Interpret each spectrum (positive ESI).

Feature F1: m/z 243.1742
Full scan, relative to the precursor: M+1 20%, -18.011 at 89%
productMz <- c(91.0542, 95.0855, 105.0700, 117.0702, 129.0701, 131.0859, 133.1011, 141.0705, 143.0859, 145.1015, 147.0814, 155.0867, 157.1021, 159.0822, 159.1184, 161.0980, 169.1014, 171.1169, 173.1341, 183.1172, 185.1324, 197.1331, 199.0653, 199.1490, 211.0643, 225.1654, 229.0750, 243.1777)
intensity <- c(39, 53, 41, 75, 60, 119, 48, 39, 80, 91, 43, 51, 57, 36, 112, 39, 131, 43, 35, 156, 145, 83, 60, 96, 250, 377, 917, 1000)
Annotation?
Low-mass fragments fit 169.1014 C13H13+, 145.1015 C11H13+, 143.0859 C11H11+, 133.1011 C10H13+, 131.0859 C10H11+, 129.0701 C10H9+, 117.0702 C9H9+, 95.0855 C7H11+. tR 562 s. Energy setting: 32.

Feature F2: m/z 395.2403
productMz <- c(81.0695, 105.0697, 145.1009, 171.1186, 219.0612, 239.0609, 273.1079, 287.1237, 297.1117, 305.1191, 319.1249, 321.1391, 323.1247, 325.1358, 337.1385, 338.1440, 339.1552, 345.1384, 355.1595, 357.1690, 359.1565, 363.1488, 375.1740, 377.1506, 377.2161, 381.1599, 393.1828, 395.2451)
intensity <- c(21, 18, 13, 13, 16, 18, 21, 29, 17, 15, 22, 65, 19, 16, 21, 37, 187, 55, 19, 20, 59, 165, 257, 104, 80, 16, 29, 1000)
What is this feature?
Low-mass fragments fit 145.1009 C11H13+, 105.0697 C8H9+, 81.0695 C6H9+. The spectrum may be mixed. tR 560 s. Energy setting: 32.

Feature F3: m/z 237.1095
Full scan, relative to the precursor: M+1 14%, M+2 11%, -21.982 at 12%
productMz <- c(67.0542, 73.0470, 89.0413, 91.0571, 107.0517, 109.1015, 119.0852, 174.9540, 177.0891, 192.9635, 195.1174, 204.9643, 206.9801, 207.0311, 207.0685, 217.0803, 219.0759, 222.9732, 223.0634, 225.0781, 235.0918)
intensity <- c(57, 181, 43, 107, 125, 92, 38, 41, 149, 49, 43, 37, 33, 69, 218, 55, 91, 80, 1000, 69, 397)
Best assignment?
Reads as siloxane background ion. tR 557 s. Energy setting: 32.

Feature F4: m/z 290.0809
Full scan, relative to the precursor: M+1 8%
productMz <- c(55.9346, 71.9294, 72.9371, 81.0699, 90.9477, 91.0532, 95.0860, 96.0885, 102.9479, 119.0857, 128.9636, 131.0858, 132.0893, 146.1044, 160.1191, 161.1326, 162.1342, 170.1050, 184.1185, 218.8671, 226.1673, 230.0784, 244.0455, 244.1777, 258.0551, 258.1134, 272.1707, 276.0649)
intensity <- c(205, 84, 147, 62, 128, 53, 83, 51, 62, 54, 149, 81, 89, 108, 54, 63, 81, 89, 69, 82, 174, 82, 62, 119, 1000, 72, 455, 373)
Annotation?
Reads as iron adduct ion (FeC11H22O5+). tR 560 s. Energy setting: 32.

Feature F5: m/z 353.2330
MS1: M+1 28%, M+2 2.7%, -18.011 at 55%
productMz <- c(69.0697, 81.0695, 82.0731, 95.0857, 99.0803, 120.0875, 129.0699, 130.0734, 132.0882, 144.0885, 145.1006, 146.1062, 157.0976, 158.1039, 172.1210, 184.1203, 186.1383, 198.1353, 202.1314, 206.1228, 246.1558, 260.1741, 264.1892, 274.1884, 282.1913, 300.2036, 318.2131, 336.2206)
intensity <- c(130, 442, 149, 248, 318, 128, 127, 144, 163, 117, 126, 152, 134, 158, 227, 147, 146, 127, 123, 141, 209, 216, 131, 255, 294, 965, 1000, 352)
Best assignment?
Composition C20H33O5+; not identified further. A better scan would help confirm this. Some main peaks are unassigned, so the spectrum may be mixed. tR 559 s. Energy setting: 32.

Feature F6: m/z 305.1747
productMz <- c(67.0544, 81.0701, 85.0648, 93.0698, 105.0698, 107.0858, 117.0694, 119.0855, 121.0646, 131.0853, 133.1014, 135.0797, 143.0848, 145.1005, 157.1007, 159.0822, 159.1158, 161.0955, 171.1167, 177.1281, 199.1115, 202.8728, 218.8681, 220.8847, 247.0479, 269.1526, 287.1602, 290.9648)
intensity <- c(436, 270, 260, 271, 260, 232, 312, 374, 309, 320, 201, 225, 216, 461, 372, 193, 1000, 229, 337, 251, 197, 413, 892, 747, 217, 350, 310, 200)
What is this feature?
Composition C18H25O4+; not identified further. The spectrum may be mixed. tR 555 s. Energy setting: 32.
Assigned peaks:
199.1115 C14H15O+
177.1281 C12H17O+
171.1167 C13H15+
161.0955 C11H13O+
157.1007 C12H13+
145.1005 C11H13+
143.0848 C11H11+
135.0797 C9H11O+
133.1014 C10H13+
131.0853 C10H11+
121.0646 C8H9O+
119.0855 C9H11+
117.0694 C9H9+
107.0858 C8H11+
105.0698 C8H9+
93.0698 C7H9+
85.0648 C5H9O+
81.0701 C6H9+
67.0544 C5H7+

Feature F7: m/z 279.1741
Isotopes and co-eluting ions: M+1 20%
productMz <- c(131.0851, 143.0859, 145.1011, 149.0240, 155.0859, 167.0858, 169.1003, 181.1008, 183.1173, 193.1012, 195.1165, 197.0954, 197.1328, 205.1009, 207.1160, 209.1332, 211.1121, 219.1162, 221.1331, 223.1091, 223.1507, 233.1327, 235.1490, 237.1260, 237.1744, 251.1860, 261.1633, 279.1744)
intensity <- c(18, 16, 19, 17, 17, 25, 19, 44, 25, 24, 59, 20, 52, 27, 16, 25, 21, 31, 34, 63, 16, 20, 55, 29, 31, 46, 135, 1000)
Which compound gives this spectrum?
Tentatively the lipid FA 20:8 (C20H24O2, [M+H-H2O]+). tR 561 s. Energy setting: 32.
Assigned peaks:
279.1744 precursor
261.1633 C20H21+ loss of H2O
235.1490 C18H19+ loss of C2H4O
233.1327 C18H17+ loss of C2H6O
221.1331 C17H17+ loss of C3H6O
219.1162 C17H15+ loss of C3H8O
211.1121 C15H15O+ loss of C5H8
209.1332 C16H17+ loss of C4H6O
207.1160 C16H15+ loss of C4H8O
205.1009 C16H13+ loss of C4H10O
197.1328 C15H17+ loss of C5H6O
197.0954 C14H13O+ loss of C6H10
195.1165 C15H15+ loss of C5H8O
193.1012 C15H13+ loss of C5H10O
183.1173 C14H15+ loss of C6H8O
181.1008 C14H13+ loss of C6H10O
167.0858 C13H11+
155.0859 C12H11+
145.1011 C11H13+
143.0859 C11H11+
131.0851 C10H11+

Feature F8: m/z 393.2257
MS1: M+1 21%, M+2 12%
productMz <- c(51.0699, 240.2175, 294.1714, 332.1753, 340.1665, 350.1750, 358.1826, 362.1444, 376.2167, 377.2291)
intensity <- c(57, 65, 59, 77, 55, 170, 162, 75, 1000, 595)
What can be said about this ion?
Best ion formula, uncertain: C20H34NaO6+. A better scan would help confirm this. Some main peaks are unassigned, so the spectrum may be mixed. tR 556 s. Energy setting: 32.

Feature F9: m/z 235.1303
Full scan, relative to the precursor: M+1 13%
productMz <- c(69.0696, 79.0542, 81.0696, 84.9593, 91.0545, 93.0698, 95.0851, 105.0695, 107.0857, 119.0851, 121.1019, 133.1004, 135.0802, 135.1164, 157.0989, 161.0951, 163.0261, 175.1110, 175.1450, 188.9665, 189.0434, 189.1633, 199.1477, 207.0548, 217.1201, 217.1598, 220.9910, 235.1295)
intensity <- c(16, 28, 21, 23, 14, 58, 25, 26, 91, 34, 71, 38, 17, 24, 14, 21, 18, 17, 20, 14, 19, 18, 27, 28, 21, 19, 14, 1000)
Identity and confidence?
Best ion formula, uncertain: C12H20NaO3+. tR 556 s. Energy setting: 32.
Assigned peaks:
235.1295 precursor
217.1201 C12H18NaO2+ loss of H2O
175.1110 C12H15O+ loss of H5NaO2
135.1164 C10H15+
135.0802 C9H11O+
133.1004 C10H13+
121.1019 C9H13+
119.0851 C9H11+
107.0857 C8H11+
105.0695 C8H9+
95.0851 C7H11+
93.0698 C7H9+
91.0545 C7H7+
81.0696 C6H9+
79.0542 C6H7+
69.0696 C5H9+

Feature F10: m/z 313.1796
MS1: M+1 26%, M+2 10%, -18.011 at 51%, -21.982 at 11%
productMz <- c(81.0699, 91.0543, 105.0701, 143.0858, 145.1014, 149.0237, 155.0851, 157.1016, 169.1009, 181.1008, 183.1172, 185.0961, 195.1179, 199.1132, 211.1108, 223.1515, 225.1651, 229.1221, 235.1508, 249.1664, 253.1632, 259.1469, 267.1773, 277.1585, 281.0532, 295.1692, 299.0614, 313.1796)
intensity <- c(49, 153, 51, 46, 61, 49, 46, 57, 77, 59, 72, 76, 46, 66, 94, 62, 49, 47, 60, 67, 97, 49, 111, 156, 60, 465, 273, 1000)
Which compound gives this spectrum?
Mass differences fit H2O to 295.1692, 2 H2O to 277.1585, 3 H2O to 259.1469. Low-mass fragments fit 169.1009 C13H13+, 157.1016 C12H13+, 155.0851 C12H11+, 145.1014 C11H13+, 143.0858 C11H11+, 105.0701 C8H9+, 91.0543 C7H7+, 81.0699 C6H9+. Often a marker: 91.0543 (benzyl or tropylium); isomers are possible. tR 558 s. Energy setting: 32.

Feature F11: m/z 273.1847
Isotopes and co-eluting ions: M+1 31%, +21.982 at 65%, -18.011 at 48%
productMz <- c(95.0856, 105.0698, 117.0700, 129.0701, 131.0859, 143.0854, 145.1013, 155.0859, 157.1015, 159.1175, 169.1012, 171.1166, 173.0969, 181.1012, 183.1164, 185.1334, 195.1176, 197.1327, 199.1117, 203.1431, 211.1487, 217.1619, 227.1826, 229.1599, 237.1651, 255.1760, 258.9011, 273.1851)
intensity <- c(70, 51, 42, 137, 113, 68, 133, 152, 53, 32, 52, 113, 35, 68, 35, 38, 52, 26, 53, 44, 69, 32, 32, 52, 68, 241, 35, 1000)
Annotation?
Composition C18H25O2+; not identified further. tR 561 s. Energy setting: 32.
Assigned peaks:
273.1851 precursor
229.1599 C16H21O+ loss of C2H4O
211.1487 C16H19+ loss of C2H6O2
203.1431 C14H19O+ loss of C4H6O
199.1117 C14H15O+ loss of C4H10O
197.1327 C15H17+ loss of C3H8O2
195.1176 C15H15+ loss of C3H10O2
185.1334 C14H17+ loss of C4H8O2
183.1164 C14H15+ loss of C4H10O2
173.0969 C12H13O+
171.1166 C13H15+
169.1012 C13H13+
159.1175 C12H15+
157.1015 C12H13+
155.0859 C12H11+
145.1013 C11H13+
143.0854 C11H11+
131.0859 C10H11+
129.0701 C10H9+
117.0700 C9H9+
105.0698 C8H9+
95.0856 C7H11+

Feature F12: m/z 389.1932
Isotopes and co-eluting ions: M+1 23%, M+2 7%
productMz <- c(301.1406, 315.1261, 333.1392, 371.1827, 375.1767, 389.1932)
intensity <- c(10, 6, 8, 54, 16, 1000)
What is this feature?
Ion C20H30NaO6+, likely [M+Na]+ of C20H30O6; structure open. tR 561 s. Energy setting: 32.
Assigned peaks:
389.1932 precursor
375.1767 C19H28NaO6+ loss of CH2
371.1827 C20H28NaO5+ loss of H2O
301.1406 C16H22NaO4+ loss of C4H8O2

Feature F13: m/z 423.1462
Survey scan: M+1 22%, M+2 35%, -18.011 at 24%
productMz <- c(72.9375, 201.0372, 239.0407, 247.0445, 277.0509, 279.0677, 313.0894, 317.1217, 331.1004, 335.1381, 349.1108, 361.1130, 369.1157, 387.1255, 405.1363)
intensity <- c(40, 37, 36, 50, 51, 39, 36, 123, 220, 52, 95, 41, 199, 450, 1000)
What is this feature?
Mass differences fit H2O to 405.1363, 2 H2O to 387.1255, 3 H2O to 369.1157. tR 561 s. Energy setting: 32.

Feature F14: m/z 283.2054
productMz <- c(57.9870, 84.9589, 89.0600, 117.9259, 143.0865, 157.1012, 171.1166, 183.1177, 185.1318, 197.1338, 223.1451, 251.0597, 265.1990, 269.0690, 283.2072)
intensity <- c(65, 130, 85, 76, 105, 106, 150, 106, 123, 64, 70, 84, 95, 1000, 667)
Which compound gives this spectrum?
Best ion formula, uncertain: C20H27O+. The spectrum may be mixed. tR 558 s. Energy setting: 32.

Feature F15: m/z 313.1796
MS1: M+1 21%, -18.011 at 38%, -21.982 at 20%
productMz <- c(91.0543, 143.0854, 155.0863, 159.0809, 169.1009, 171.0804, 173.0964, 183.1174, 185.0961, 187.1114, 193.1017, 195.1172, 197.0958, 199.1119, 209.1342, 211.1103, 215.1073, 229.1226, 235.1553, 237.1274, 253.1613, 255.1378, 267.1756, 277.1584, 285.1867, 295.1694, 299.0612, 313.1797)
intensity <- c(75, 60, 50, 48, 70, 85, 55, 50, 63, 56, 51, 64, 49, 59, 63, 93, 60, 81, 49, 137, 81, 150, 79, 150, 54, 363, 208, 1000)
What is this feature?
Mass differences fit H2O to 295.1694, 2 H2O to 277.1584. Low-mass fragments fit 169.1009 C13H13+, 143.0854 C11H11+, 91.0543 C7H7+. Often a marker: 91.0543 (benzyl or tropylium); isomers are possible. tR 562 s. Energy setting: 32.

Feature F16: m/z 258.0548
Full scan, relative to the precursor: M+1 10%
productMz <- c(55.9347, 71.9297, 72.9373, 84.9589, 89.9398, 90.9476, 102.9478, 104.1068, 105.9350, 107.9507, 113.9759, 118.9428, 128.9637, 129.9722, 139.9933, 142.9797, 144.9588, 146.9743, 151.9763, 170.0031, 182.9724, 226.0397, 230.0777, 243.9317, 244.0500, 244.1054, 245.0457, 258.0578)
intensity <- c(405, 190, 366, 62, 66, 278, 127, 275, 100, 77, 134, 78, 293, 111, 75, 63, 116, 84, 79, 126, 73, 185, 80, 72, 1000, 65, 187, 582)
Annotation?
Reads as inorganic or metal-containing ion. tR 560 s. Energy setting: 32.

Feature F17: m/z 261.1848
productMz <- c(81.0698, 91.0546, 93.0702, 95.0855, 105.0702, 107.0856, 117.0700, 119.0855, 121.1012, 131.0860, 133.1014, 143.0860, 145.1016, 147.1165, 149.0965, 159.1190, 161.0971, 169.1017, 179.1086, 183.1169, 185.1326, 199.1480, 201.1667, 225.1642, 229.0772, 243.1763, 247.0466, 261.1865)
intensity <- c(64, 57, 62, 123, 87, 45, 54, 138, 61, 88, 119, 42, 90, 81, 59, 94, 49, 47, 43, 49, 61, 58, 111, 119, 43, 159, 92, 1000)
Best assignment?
Composition C17H25O2+; not identified further. The spectrum may be mixed. tR 561 s. Energy setting: 32.
Assigned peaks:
261.1865 precursor
225.1642 C17H21+ loss of 2 H2O
199.1480 C15H19+ loss of C2H6O2
185.1326 C14H17+ loss of C3H8O2
183.1169 C14H15+ loss of C3H10O2
161.0971 C11H13O+
149.0965 C10H13O+
147.1165 C11H15+
145.1016 C11H13+
143.0860 C11H11+
133.1014 C10H13+
131.0860 C10H11+
121.1012 C9H13+
119.0855 C9H11+
117.0700 C9H9+
107.0856 C8H11+
105.0702 C8H9+
95.0855 C7H11+
93.0702 C7H9+
91.0546 C7H7+
81.0698 C6H9+

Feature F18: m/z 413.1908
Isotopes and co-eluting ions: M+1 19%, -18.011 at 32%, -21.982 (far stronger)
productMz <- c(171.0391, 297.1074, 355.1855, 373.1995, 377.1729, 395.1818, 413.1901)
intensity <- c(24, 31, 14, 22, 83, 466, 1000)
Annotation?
Not annotated. tR 560 s. Energy setting: 32.

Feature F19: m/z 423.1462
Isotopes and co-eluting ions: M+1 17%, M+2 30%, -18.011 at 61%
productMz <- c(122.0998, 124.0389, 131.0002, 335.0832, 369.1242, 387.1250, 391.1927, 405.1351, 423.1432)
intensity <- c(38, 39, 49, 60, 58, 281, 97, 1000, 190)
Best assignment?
Mass differences fit H2O to 405.1351, 2 H2O to 387.1250. tR 558 s. Energy setting: 32.

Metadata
Organism or sample type: Homo sapiens
Instrument: Thermo Q Exactive HF-X Orbitrap
Sample: clinical group: normal semen quality; material: seminal plasma; birth outcome: Not-live birth; chromatography: Reversed phase; Acquity UPLC HSS T3 C18 (100 x 2.1mm, 1.8um); seminal quality: NSQ
Project: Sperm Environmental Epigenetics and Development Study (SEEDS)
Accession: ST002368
